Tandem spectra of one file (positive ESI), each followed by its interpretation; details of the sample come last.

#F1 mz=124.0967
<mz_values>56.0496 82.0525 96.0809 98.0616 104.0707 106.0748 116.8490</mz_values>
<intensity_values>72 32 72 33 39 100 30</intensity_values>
Tentative composition C4H14NO3+. A better scan would help confirm this. Retention time: 15.0 min.

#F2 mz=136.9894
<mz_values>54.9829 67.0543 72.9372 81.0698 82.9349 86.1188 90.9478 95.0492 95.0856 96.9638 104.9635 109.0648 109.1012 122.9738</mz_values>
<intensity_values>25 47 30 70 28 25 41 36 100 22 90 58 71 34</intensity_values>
Reads as iron adduct ion (FeC2H9O3+). Retention time: 15.0 min.

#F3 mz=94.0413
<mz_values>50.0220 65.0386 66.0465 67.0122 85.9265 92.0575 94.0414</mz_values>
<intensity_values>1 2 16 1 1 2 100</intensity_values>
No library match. Formula: undetermined. Mass differences fit CO to 66.0465. Low-mass fragments fit 65.0386 C5H5+. Retention time: 14.7 min.

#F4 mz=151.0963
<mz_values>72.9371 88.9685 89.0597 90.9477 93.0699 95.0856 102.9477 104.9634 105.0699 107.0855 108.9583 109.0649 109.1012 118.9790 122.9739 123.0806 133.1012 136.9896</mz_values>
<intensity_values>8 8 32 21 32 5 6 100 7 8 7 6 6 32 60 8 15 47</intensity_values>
Ion C6H15O4+, likely [M+H]+ of C6H14O4; structure open. Some main peaks are unassigned, so the spectrum may be mixed. Retention time: 14.8 min.

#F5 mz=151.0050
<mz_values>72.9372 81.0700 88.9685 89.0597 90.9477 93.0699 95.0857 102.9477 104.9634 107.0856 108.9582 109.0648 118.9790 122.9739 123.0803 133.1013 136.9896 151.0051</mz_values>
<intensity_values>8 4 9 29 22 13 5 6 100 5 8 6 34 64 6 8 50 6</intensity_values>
Reads as inorganic or metal-containing ion. Retention time: 15.0 min.

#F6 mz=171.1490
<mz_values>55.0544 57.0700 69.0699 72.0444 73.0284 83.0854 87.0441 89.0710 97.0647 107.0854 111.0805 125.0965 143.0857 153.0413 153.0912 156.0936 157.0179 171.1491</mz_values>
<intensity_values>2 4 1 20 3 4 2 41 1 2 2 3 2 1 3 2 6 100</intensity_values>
[M+H]+ of C9H18N2O; a weak lead is 3-Cyclohexyl-1,1-dimethylurea, CN(C)C(=O)NC1CCCCC1 or something close to it. Retention time: 15.0 min.
Ranked candidates for C9H18N2O [M+H]+: 3-Cyclohexyl-1,1-dimethylurea, CN(C)C(=O)NC1CCCCC1, p=0.29; other, p=0.71
Peak assignments: 57.0700: C4H9+; 72.0444: C3H6NO+; 83.0854: C6H11+; 89.0710: C3H9N2O+; 107.0854: C8H11+; 111.0805: C7H11O+; 125.0965: C8H13O+; 171.1491: precursor

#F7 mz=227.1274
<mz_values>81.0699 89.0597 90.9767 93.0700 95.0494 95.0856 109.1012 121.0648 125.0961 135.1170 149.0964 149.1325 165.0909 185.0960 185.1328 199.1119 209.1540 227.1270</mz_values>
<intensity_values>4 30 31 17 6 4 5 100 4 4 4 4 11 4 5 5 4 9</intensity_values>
[M+H]+ of C12H18O4; best candidate, uncertain: 2-[2-(2-phenoxyethoxy)ethoxy]ethanol, OCCOCCOCCOc1ccccc1. Retention time: 15.0 min.
Ranked candidates for C12H18O4 [M+H]+: 2-[2-(2-phenoxyethoxy)ethoxy]ethanol, OCCOCCOCCOc1ccccc1, p=0.58; 2-[1-(2-phenoxyethoxy)ethoxy]ethanol, CC(OCCO)OCCOc1ccccc1, p=0.05; other, p=0.37
Peak assignments: 89.0597: C4H9O2+; 93.0700: C7H9+; 95.0494: C6H7O+; 109.1012: C8H13+; 121.0648: C8H9O+; 125.0961: C8H13O+; 149.1325: C11H17+; 165.0909: C10H13O2+; 227.1270: precursor

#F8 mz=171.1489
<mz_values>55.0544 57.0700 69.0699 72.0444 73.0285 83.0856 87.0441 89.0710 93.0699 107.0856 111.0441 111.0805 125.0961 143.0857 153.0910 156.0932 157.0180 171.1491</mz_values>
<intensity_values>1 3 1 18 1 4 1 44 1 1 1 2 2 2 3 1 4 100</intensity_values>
[M+H]+ of C9H18N2O; best candidate, uncertain: 3-Cyclohexyl-1,1-dimethylurea, CN(C)C(=O)NC1CCCCC1. Retention time: 14.8 min.
Ranked candidates for C9H18N2O [M+H]+: 3-Cyclohexyl-1,1-dimethylurea, CN(C)C(=O)NC1CCCCC1, p=0.64; other, p=0.36
Peak assignments: 57.0700: C4H9+; 72.0444: C3H6NO+; 83.0856: C6H11+; 89.0710: C3H9N2O+; 125.0961: C8H13O+; 171.1491: precursor

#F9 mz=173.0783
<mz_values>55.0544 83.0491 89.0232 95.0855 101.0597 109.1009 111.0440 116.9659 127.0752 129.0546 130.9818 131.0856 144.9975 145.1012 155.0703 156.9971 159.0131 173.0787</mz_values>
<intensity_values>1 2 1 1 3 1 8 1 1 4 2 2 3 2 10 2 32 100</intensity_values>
Tentative composition C6H14NaO4+. The call may need more than this one scan. Retention time: 14.8 min.

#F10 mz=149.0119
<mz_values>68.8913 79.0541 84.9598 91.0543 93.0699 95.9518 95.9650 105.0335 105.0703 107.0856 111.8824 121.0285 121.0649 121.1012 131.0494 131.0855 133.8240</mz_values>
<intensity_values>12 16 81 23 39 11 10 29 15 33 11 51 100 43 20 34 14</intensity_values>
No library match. Formula: undetermined. Retention time: 14.9 min.

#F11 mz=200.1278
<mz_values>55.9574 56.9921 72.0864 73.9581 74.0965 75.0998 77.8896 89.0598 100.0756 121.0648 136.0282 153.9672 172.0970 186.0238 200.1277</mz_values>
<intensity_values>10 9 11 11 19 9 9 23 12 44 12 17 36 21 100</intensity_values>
Tentative composition C10H18NO3+. Retention time: 14.8 min.
Peak assignments: 74.0965: C4H12N+; 89.0598: C4H9O2+; 100.0756: C5H10NO+; 121.0648: C8H9O+; 172.0970: C8H14NO3+; 200.1277: precursor

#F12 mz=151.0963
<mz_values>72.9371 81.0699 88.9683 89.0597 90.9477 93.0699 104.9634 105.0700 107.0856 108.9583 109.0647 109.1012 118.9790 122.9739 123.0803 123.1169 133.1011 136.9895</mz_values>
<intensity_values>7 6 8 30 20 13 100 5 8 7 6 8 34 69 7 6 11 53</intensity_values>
Ion C6H15O4+, likely [M+H]+ of C6H14O4; structure open. Some main peaks are unassigned, so the spectrum may be mixed. Retention time: 15.2 min.

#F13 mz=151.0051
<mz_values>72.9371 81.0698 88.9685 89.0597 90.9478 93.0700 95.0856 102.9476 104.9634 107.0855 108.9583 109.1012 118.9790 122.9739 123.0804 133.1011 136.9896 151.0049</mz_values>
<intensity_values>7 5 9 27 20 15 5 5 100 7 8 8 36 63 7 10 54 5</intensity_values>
Reads as inorganic or metal-containing ion. Retention time: 15.2 min.

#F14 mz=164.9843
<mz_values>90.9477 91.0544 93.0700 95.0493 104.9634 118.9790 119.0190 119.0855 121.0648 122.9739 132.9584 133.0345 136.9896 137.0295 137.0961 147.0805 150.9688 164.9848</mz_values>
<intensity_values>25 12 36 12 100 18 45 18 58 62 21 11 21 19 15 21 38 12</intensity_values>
Reads as iron adduct ion (FeC3H9O4+). Retention time: 15.1 min.

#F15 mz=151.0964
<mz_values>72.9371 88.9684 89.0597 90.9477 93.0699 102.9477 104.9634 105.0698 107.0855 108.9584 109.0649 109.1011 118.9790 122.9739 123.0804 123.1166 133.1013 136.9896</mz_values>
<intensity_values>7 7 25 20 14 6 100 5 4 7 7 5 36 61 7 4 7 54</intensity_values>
Ion C6H15O4+, likely [M+H]+ of C6H14O4; structure open. Some main peaks are unassigned, so the spectrum may be mixed. Retention time: 15.0 min.

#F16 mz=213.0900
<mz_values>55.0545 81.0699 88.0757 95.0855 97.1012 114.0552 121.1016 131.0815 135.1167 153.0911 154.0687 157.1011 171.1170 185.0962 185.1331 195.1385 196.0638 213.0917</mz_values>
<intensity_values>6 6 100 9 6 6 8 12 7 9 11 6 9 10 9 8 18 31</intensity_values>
Tentative composition C12H14NaO2+. This ion alone may not settle the call. Retention time: 14.9 min.

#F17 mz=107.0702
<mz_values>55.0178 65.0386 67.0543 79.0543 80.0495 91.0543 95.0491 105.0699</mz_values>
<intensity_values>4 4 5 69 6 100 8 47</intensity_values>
Composition C4H11O3+; not identified further. A better scan would help confirm this. Retention time: 14.9 min.

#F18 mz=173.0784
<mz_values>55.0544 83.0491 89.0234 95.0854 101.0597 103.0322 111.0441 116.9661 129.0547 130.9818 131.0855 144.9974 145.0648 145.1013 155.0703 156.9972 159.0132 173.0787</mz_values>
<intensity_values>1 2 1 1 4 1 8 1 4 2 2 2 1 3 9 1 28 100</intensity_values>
Tentative composition C6H14NaO4+. The call may need more than this one scan. Retention time: 15.1 min.

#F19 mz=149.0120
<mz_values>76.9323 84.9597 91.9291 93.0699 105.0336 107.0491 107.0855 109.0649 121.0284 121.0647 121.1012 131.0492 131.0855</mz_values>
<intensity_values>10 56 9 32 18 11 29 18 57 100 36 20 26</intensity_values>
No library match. Formula: undetermined. Retention time: 15.1 min.

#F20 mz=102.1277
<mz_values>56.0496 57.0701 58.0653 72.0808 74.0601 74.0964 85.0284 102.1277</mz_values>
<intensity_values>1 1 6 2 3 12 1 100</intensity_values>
[M+H]+ of C6H15N, probably Triethylamine, CCN(CC)CC. Retention time: 14.9 min.
Ranked candidates for C6H15N [M+H]+: Triethylamine, CCN(CC)CC, p=0.76; other, p=0.24
Peak assignments: 57.0701: C4H9+; 58.0653: C3H8N+; 72.0808: C4H10N+; 74.0964: C4H12N+; 102.1277: precursor

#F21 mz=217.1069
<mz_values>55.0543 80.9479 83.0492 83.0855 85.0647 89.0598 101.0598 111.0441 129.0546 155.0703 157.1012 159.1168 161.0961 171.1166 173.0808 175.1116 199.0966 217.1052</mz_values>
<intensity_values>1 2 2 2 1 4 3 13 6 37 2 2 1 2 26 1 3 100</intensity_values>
[M+H]+ of C10H16O5; a weak lead is Lactone G (AA-DEG), O=C1CCCCC(=O)OCCOCCO1 or something close to it. Retention time: 15.2 min.
Ranked candidates for C10H16O5 [M+H]+: Lactone G (AA-DEG), O=C1CCCCC(=O)OCCOCCO1, p=0.46; other, p=0.54
Peak assignments: 83.0492: C5H7O+; 83.0855: C6H11+; 89.0598: C4H9O2+; 101.0598: C5H9O2+; 111.0441: C6H7O2+; 129.0546: C6H9O3+; 155.0703: C8H11O3+; 173.0808: C8H13O4+; 199.0966: C10H15O4+; 217.1052: precursor

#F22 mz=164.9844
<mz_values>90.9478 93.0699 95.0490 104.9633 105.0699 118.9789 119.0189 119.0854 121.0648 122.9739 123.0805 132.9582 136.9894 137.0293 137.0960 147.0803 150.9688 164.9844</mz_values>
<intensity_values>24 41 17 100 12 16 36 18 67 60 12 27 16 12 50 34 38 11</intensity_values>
Reads as iron adduct ion (FeC3H9O4+). Retention time: 14.7 min.

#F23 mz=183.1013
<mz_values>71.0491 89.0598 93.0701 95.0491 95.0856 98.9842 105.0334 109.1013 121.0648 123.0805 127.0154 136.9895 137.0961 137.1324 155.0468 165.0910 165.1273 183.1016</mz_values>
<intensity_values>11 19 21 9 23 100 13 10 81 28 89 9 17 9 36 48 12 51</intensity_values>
Ion C10H15O3+, likely [M+H]+ of C10H14O3; structure open. Retention time: 15.0 min.
Peak assignments: 71.0491: C4H7O+; 89.0598: C4H9O2+; 93.0701: C7H9+; 95.0491: C6H7O+; 95.0856: C7H11+; 105.0334: C7H5O+; 109.1013: C8H13+; 121.0648: C8H9O+; 123.0805: C8H11O+; 137.0961: C9H13O+; 165.0910: C10H13O2+; 183.1016: precursor

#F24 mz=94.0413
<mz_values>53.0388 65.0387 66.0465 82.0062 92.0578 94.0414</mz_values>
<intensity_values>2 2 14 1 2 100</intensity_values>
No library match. Formula: undetermined. Mass differences fit CO to 66.0465. Low-mass fragments fit 65.0387 C5H5+, 53.0388 C4H5+. Retention time: 14.9 min.

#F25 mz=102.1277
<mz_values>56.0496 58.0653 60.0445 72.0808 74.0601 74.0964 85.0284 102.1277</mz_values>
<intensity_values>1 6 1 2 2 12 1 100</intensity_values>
[M+H]+ of C6H15N, probably Triethylamine, CCN(CC)CC. Retention time: 14.7 min.
Ranked candidates for C6H15N [M+H]+: Triethylamine, CCN(CC)CC, p=0.77; other, p=0.23
Peak assignments: 58.0653: C3H8N+; 72.0808: C4H10N+; 74.0964: C4H12N+; 102.1277: precursor

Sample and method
MS platform: Q Exactive HF
Study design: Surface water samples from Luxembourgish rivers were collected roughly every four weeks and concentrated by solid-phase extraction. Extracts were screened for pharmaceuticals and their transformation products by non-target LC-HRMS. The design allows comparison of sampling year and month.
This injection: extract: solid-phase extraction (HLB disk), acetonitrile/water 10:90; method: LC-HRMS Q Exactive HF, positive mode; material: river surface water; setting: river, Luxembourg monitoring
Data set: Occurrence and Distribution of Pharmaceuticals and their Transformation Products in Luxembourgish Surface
